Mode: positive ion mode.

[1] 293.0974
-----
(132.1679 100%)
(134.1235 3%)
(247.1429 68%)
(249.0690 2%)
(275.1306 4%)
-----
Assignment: Reads as metal adduct ion. This scan alone may not settle the call. tR 225 s.

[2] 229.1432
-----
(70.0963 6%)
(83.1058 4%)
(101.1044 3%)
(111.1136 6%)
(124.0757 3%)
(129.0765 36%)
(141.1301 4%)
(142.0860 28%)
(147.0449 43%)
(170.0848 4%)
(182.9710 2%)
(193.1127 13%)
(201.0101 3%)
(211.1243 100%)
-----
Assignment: The ion is C12H21O4+. This scan alone may not settle the call. Much of the strong signal is not assigned to this ion. tR 225 s.

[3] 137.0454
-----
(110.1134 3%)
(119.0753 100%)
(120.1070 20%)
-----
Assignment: Best ion formula, uncertain: C5H5N4O+. This scan alone may not settle the call. Much of the strong signal is not assigned to this ion. tR 226 s.

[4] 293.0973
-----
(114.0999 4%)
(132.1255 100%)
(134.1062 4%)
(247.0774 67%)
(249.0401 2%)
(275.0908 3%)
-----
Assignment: Best ion formula, uncertain: C10H17N2O8+. This ion alone may not settle the call. tR 226 s.

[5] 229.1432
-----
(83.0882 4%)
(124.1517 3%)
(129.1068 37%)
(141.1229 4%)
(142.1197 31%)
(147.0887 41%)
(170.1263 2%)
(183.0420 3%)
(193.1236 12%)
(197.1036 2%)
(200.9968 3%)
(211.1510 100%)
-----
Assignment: Best ion formula, uncertain: C12H21O4+. This scan alone may not settle the call. Much of the strong signal is not assigned to this ion. tR 226 s.

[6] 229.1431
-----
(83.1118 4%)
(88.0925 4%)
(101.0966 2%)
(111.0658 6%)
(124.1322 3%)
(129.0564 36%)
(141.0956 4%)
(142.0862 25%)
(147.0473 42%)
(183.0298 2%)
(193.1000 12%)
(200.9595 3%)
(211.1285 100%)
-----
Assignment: Best ion formula, uncertain: C12H21O4+. This scan alone may not settle the call. Much of the strong signal is not assigned to this ion. tR 227 s.

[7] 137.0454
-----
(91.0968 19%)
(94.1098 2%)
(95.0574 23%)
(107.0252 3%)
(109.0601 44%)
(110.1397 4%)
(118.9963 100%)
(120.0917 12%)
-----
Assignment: Best ion formula, uncertain: C5H5N4O+. This scan alone may not settle the call. Much of the strong signal is not assigned to this ion. tR 228 s.

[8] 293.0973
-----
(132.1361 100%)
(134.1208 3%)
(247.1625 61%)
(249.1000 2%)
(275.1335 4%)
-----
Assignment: Best ion formula, uncertain: C10H17N2O8+. This ion alone may not settle the call. Much of the strong signal is not assigned to this ion. tR 228 s.

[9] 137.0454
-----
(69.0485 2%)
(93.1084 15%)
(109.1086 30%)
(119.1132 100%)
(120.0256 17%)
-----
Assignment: Best ion formula, uncertain: C5H5N4O+. This scan alone may not settle the call. Much of the strong signal is not assigned to this ion. tR 229 s.

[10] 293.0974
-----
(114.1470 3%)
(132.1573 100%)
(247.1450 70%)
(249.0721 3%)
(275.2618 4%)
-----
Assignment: Best ion formula, uncertain: C10H17N2O8+. This ion alone may not settle the call. Much of the strong signal is not assigned to this ion. tR 231 s.

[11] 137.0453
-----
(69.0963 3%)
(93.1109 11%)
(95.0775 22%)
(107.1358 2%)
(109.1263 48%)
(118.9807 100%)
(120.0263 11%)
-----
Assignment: Best ion formula, uncertain: C4H9O5+. This scan alone may not settle the call. Much of the strong signal is not assigned to this ion. tR 232 s.

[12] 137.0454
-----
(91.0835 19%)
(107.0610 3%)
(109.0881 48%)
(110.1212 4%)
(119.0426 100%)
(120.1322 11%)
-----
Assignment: Best ion formula, uncertain: C5H5N4O+. This scan alone may not settle the call. Much of the strong signal is not assigned to this ion. tR 234 s.

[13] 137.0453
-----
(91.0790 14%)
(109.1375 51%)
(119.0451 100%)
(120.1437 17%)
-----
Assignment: Best ion formula, uncertain: C5H5N4O+. This scan alone may not settle the call. Much of the strong signal is not assigned to this ion. tR 235 s.

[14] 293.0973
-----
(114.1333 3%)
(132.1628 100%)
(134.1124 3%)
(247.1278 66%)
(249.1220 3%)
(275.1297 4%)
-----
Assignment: Best ion formula, uncertain: C10H17N2O8+. This ion alone may not settle the call. Much of the strong signal is not assigned to this ion. tR 237 s.

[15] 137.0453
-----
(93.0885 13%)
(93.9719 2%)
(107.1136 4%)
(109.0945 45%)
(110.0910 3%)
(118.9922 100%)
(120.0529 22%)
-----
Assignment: Best ion formula, uncertain: C5H5N4O+. This scan alone may not settle the call. Much of the strong signal is not assigned to this ion. tR 237 s.

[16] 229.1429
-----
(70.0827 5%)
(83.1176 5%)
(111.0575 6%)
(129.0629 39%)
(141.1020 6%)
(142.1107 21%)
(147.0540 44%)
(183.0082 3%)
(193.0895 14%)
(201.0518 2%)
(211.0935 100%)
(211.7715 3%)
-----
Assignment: Best ion formula, uncertain: C12H21O4+. This scan alone may not settle the call. Much of the strong signal is not assigned to this ion. tR 238 s.

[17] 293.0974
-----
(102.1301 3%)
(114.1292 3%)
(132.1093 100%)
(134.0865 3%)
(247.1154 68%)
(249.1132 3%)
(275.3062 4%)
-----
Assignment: Reads as metal adduct ion. This scan alone may not settle the call. tR 239 s.

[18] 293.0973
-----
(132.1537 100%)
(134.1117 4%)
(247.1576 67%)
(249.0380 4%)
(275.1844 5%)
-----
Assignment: Best ion formula, uncertain: C10H17N2O8+. This ion alone may not settle the call. Much of the strong signal is not assigned to this ion. tR 240 s.

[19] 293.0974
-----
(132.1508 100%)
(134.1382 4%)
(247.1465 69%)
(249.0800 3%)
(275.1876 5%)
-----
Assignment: Best ion formula, uncertain: C10H17N2O8+. This ion alone may not settle the call. Much of the strong signal is not assigned to this ion. tR 241 s.

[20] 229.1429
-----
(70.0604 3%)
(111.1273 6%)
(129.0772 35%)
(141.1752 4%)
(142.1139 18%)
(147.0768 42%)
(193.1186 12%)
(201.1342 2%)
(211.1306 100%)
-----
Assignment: Best ion formula, uncertain: C12H21O4+. This scan alone may not settle the call. tR 244 s.

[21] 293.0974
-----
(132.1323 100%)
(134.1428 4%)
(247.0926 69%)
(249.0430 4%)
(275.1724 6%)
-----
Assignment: Best ion formula, uncertain: C10H17N2O8+. This ion alone may not settle the call. Much of the strong signal is not assigned to this ion. tR 245 s.

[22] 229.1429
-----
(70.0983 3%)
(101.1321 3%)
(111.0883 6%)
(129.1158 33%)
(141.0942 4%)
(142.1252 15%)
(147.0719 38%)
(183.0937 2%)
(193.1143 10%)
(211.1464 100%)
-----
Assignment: Best ion formula, uncertain: C12H21O4+. This scan alone may not settle the call. Much of the strong signal is not assigned to this ion. tR 246 s.

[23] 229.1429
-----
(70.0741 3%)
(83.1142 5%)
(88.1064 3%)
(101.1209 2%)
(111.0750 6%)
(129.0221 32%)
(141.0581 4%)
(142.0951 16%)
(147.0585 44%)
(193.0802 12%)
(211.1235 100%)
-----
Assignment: Best ion formula, uncertain: C12H21O4+. This scan alone may not settle the call. Much of the strong signal is not assigned to this ion. tR 247 s.

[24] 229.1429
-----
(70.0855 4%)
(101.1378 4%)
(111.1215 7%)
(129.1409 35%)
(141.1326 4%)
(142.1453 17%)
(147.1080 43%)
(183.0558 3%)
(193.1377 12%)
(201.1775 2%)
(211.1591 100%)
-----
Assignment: Best ion formula, uncertain: C12H21O4+. This scan alone may not settle the call. Much of the strong signal is not assigned to this ion. tR 248 s.

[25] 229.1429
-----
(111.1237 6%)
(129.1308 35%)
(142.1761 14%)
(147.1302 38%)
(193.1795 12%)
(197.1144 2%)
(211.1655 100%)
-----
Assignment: Best ion formula, uncertain: C12H21O4+. This scan alone may not settle the call. Much of the strong signal is not assigned to this ion. tR 249 s.

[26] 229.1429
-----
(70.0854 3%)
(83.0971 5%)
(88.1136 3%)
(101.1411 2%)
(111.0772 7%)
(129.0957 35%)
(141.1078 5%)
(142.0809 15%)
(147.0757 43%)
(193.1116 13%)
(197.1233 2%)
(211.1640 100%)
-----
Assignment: Best ion formula, uncertain: C12H21O4+. This scan alone may not settle the call. Much of the strong signal is not assigned to this ion. tR 250 s.

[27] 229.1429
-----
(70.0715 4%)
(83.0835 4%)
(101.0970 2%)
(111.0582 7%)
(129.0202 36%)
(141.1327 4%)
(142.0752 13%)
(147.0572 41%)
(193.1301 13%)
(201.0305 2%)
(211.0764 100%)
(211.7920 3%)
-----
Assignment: Best ion formula, uncertain: C12H21O4+. This scan alone may not settle the call. Much of the strong signal is not assigned to this ion. tR 251 s.

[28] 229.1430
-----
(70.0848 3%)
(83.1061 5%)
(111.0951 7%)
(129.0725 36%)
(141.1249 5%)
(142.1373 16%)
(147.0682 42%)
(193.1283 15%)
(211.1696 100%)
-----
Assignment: The ion is C12H21O4+. This scan alone may not settle the call. Much of the strong signal is not assigned to this ion. tR 252 s.

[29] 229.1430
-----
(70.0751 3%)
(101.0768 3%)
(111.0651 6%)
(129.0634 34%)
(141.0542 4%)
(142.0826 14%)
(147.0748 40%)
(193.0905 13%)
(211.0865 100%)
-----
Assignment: Best ion formula, uncertain: C12H21O4+. This scan alone may not settle the call. Much of the strong signal is not assigned to this ion. tR 254 s.

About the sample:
Acquired on: LTQ Orbitrap Velos (Thermo Scientific)
Preparation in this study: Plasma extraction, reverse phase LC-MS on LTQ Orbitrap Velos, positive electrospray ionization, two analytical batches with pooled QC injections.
Run details: run type: pooled QC
Data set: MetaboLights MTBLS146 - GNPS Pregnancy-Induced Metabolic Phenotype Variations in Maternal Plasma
